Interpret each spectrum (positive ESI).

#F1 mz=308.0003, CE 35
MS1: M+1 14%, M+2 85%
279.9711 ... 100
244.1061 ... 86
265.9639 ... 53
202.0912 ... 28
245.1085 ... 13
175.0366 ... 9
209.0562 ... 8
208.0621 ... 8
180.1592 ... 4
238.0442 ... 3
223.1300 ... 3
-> Likely inorganic or metal-containing ion. This scan alone may not settle the call. Confidence 0.78. RT 142 s.

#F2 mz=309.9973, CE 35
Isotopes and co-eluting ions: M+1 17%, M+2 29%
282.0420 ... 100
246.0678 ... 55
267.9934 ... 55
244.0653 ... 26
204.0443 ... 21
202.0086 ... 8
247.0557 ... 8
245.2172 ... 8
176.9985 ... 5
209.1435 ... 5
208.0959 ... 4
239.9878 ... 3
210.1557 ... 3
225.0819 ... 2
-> Likely inorganic or metal-containing ion. This scan alone may not settle the call. Confidence 0.78. RT 142 s.

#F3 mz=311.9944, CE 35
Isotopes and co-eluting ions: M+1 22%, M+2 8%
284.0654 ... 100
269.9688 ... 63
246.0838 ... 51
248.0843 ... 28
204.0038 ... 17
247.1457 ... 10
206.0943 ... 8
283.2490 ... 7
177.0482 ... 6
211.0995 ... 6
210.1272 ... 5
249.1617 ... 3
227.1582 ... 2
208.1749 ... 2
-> Likely inorganic or metal-containing ion. This scan alone may not settle the call. Confidence 0.78. RT 143 s.

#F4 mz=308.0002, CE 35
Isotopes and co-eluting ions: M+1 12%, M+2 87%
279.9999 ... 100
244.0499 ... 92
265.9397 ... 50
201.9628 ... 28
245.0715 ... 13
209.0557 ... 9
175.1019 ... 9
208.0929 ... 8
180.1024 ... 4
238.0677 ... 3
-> Likely inorganic or metal-containing ion. This scan alone may not settle the call. Confidence 0.78. RT 144 s.

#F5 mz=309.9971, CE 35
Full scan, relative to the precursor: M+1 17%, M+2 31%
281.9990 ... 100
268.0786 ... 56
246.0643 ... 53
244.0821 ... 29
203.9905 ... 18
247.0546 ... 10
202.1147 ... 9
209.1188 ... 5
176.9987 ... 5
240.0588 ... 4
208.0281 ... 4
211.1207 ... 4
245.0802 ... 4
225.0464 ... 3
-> Likely inorganic or metal-containing ion. This scan alone may not settle the call. Confidence 0.78. RT 144 s.

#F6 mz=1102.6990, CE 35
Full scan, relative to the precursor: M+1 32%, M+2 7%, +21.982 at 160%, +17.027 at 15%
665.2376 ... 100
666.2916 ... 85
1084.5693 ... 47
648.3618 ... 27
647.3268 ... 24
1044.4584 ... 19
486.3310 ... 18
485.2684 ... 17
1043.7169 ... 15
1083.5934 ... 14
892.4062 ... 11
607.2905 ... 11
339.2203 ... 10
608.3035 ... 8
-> Tentatively Aureobasidin A, CCC(C)C1NC(=O)C2CCCN2C(=O)C(Cc2ccccc2)N(C)C(=O)C(Cc2ccccc2)NC(=O)C(C(C)C)N(C)C(=O)C(C(C)CC)OC(=O)C(C(C)(C)O)N(C)C(=O)C(CC(C)C)NC(=O)C(C(C)C)N(C)C1=O or a related isomer (C60H92N8O11, [M+H]+). What was isolated is the M+1 isotope of that ion. Confidence 0.52. RT 145 s.

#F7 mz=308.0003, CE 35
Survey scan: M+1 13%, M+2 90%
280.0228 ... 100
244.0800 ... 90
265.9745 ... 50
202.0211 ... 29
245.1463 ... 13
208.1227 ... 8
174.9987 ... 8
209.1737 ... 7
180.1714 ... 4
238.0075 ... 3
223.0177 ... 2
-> Likely inorganic or metal-containing ion. This scan alone may not settle the call. Confidence 0.78. RT 146 s.

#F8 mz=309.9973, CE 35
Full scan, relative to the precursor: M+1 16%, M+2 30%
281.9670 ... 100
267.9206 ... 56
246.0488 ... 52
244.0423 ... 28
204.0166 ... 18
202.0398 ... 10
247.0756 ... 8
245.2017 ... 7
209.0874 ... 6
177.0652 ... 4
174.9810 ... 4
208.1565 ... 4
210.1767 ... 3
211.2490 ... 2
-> Likely inorganic or metal-containing ion. This scan alone may not settle the call. Confidence 0.78. RT 146 s.

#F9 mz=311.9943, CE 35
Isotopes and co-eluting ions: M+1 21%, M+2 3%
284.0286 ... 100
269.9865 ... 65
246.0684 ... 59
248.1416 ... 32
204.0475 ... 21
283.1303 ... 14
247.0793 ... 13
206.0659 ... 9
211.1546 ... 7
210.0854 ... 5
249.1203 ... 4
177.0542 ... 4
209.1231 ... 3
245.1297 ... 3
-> Likely inorganic or metal-containing ion. This scan alone may not settle the call. Confidence 0.78. RT 146 s.

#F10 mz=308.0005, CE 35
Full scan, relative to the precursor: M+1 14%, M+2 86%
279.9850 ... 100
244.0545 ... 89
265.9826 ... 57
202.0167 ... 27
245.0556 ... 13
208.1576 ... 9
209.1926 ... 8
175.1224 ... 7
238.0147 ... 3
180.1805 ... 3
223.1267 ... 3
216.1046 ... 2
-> Likely inorganic or metal-containing ion. This scan alone may not settle the call. Confidence 0.78. RT 147 s.

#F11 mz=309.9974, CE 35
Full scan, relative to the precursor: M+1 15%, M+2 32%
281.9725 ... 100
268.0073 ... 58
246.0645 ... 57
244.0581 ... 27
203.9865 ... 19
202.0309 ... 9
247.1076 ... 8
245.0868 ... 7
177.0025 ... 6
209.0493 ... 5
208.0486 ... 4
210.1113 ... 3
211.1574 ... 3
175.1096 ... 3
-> Likely inorganic or metal-containing ion. This scan alone may not settle the call. Confidence 0.78. RT 147 s.

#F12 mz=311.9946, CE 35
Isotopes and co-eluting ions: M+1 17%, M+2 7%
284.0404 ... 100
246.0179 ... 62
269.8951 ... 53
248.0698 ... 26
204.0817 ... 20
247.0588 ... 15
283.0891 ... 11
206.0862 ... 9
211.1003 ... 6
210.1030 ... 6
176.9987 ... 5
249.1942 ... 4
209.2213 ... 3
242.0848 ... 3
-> Likely inorganic or metal-containing ion. This scan alone may not settle the call. Confidence 0.78. RT 148 s.

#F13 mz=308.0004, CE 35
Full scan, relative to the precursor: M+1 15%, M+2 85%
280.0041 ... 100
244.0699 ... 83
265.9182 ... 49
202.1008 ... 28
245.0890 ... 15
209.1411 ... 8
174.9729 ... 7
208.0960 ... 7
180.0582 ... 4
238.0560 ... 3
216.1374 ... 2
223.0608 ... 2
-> Likely inorganic or metal-containing ion. This scan alone may not settle the call. Confidence 0.78. RT 149 s.

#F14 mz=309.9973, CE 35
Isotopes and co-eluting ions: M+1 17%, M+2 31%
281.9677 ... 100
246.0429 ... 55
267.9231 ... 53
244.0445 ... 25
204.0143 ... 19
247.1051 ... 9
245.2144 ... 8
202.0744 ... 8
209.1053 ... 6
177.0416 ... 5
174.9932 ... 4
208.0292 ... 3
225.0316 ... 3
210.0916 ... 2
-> Likely inorganic or metal-containing ion. This scan alone may not settle the call. Confidence 0.78. RT 149 s.

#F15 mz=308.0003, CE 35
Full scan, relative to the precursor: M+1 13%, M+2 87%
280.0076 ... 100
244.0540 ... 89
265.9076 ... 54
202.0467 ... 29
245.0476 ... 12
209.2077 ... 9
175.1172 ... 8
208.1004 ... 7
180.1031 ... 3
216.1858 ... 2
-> Likely inorganic or metal-containing ion. This scan alone may not settle the call. Confidence 0.78. RT 150 s.

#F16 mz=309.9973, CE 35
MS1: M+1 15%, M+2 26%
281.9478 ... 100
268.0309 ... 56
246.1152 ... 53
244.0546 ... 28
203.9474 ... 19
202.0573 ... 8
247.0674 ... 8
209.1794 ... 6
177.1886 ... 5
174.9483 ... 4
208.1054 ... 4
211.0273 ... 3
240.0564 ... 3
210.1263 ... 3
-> Likely inorganic or metal-containing ion. This scan alone may not settle the call. Confidence 0.78. RT 151 s.

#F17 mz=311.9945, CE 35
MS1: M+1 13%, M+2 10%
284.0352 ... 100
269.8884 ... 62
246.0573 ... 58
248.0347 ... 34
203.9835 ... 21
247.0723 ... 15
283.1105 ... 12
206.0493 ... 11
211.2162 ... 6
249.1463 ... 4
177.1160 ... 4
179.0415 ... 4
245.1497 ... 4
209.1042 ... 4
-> Likely inorganic or metal-containing ion. This scan alone may not settle the call. Confidence 0.78. RT 151 s.

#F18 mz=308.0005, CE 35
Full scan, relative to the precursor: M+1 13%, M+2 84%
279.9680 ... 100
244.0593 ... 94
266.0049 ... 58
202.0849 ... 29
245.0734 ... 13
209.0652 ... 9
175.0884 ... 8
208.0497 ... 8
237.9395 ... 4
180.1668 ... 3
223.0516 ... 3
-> Likely inorganic or metal-containing ion. This scan alone may not settle the call. Confidence 0.78. RT 152 s.

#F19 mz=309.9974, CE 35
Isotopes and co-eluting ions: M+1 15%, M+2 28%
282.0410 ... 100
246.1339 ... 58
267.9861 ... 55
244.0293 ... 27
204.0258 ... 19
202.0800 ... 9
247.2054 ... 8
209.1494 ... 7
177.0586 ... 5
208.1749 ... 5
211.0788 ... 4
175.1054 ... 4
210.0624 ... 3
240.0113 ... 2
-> Likely inorganic or metal-containing ion. This scan alone may not settle the call. Confidence 0.78. RT 152 s.

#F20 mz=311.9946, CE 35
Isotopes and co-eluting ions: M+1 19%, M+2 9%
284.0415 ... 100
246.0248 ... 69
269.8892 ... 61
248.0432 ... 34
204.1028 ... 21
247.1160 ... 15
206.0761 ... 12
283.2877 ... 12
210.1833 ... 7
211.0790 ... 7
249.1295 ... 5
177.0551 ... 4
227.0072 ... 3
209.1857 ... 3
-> Likely inorganic or metal-containing ion. This scan alone may not settle the call. Confidence 0.78. RT 154 s.

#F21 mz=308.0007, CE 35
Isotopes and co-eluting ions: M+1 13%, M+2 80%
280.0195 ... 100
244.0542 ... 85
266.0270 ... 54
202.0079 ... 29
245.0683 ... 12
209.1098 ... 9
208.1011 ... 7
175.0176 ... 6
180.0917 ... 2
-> Likely inorganic or metal-containing ion. This scan alone may not settle the call. Confidence 0.78. RT 155 s.

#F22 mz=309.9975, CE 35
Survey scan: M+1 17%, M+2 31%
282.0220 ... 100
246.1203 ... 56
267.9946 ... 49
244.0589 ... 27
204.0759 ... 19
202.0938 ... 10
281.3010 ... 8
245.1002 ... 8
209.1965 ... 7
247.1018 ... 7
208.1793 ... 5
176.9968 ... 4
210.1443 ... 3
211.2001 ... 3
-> Likely inorganic or metal-containing ion. This scan alone may not settle the call. Confidence 0.78. RT 155 s.

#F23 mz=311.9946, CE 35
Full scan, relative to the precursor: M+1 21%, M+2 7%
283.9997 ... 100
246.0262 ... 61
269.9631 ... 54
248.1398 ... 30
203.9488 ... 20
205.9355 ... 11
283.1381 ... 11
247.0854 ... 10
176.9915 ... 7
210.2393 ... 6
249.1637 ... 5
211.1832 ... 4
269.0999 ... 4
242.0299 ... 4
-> Likely inorganic or metal-containing ion. This scan alone may not settle the call. Confidence 0.78. RT 156 s.

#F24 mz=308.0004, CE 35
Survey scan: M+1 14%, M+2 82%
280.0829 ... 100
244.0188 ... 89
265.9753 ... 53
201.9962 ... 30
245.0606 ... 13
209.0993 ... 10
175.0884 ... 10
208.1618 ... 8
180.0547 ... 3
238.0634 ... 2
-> Likely inorganic or metal-containing ion. This scan alone may not settle the call. Confidence 0.78. RT 156 s.

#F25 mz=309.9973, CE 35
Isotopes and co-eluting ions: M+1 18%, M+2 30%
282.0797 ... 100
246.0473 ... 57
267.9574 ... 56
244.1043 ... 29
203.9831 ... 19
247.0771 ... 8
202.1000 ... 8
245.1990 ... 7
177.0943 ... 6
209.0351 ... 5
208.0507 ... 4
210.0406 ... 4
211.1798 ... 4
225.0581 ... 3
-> Likely inorganic or metal-containing ion. This scan alone may not settle the call. Confidence 0.78. RT 157 s.

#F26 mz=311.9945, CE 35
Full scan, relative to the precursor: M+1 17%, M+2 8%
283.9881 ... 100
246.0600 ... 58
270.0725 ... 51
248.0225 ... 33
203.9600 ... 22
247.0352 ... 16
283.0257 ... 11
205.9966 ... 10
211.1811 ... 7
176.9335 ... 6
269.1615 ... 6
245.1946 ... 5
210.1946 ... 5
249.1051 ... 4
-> Likely inorganic or metal-containing ion. This scan alone may not settle the call. Confidence 0.78. RT 157 s.

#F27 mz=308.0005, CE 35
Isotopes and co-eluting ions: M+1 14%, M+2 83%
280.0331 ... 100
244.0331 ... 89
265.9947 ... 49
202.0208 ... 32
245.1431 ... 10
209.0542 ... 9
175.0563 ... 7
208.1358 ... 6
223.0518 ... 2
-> Likely inorganic or metal-containing ion. This scan alone may not settle the call. Confidence 0.78. RT 158 s.

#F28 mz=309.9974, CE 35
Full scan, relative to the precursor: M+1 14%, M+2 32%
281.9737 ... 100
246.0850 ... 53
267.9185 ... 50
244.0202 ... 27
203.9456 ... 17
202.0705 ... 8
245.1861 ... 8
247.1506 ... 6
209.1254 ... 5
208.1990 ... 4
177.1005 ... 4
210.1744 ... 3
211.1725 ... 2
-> Likely inorganic or metal-containing ion. This scan alone may not settle the call. Confidence 0.78. RT 158 s.

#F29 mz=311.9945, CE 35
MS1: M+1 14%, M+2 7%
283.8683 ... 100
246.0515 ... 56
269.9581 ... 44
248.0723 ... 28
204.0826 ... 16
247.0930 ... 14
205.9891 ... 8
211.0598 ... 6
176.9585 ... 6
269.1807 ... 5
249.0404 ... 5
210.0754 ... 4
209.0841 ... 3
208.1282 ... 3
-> Likely inorganic or metal-containing ion. This scan alone may not settle the call. Confidence 0.78. RT 159 s.

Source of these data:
Source given for the study: Brassica oleracea var. capitata
Instrument: LTQ-FT (Thermo Fisher Scientific)
This injection: organism: Brassica oleracea var. capitata; cultivar: Teruyoshi; tissue: leaf
Title: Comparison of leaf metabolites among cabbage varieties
